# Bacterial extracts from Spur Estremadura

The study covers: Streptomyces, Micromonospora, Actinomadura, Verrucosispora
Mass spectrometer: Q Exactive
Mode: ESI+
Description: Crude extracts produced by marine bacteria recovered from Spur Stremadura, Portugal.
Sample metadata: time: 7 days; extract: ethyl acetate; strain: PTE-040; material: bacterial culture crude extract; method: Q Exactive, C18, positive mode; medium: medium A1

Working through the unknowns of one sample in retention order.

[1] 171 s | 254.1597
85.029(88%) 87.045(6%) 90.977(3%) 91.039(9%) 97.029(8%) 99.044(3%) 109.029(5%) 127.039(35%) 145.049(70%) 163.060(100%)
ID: C10H24NO6+; most likely C10H20O6 as [M+NH4]+. No structure assigned. Some main peaks are unassigned, so the spectrum may be mixed.

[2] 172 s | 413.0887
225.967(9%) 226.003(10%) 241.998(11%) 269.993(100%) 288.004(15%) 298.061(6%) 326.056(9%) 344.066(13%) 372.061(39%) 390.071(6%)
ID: Likely iron adduct ion: FeC17H25O8+.

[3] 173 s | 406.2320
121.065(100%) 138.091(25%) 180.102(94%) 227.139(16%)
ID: Small ions: 138.091 C8H12NO+, 121.065 C8H9O+. No confident formula. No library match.

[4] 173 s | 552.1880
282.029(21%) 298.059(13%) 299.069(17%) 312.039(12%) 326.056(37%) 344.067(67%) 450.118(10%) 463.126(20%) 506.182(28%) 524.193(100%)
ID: Losses from the precursor: CO to 524.193, CH2O2 to 506.182. No confident formula. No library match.

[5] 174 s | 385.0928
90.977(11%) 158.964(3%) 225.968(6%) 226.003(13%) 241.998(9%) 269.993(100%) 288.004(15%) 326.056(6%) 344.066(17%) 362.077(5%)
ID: Likely iron adduct ion: FeC16H25O7+.

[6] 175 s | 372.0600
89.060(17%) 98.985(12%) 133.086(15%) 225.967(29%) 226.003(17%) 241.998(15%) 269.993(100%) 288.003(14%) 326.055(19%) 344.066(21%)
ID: Losses from the precursor: CO to 344.066, CH2O2 to 326.055, C6H10O4 to 226.003. Small ions: 133.086 C6H13O3+, 89.060 C4H9O2+. Possible markers: 89.060 (polyethylene glycol unit). Candidate ion formulas, none certain: C16H16NNaO6P+ (score 0.34, explains 92%). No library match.

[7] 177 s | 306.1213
236.059(4%) 237.063(16%) [C12H10N2NaO2+ (C4H7N lost)] 254.069(2%) 255.073(5%) 264.054(2%) 265.058(11%) 276.083(2%) 276.111(18%) [C15H15N3NaO+ (CH2O lost)] 288.111(25%) [C16H15N3NaO+ (H2O lost)] 306.121(100%) [C16H17N3NaO2+ (precursor)]
ID: C16H17N3NaO2+; most likely C16H17N3O2 as [M+Na]+. No structure assigned. Another ion of the same compound would help confirm this.

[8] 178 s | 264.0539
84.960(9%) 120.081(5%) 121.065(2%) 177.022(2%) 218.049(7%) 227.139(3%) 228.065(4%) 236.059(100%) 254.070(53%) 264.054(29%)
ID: Likely metal adduct ion.
